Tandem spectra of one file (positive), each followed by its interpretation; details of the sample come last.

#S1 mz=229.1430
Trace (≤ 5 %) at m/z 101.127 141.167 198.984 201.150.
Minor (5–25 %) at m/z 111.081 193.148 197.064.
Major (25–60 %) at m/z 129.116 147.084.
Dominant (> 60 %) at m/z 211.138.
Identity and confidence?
Tentative composition C12H21O4+. This scan alone may not settle the call. Much of the strong signal is not assigned to this ion. RT = 15.4 min

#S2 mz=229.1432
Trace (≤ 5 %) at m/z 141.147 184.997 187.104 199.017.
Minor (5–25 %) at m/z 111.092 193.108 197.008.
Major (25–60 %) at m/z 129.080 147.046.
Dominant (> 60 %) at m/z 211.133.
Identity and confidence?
Tentative composition C12H21O4+. RT = 15.4 min.
Peaks: 211.133 = C12H19O3+

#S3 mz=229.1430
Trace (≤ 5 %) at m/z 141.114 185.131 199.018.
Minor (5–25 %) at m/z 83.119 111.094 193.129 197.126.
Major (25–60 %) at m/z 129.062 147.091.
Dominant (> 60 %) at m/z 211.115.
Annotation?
Tentative composition C12H21O4+. This scan alone may not settle the call. Much of the strong signal is not assigned to this ion. RT = 15.5 min

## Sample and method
Species: Homo sapiens
Instrument: LTQ Orbitrap Velos (Thermo Scientific)
Material: maternal plasma
Title: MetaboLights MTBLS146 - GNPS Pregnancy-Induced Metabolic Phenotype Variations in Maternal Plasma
Keywords: Homo sapiens
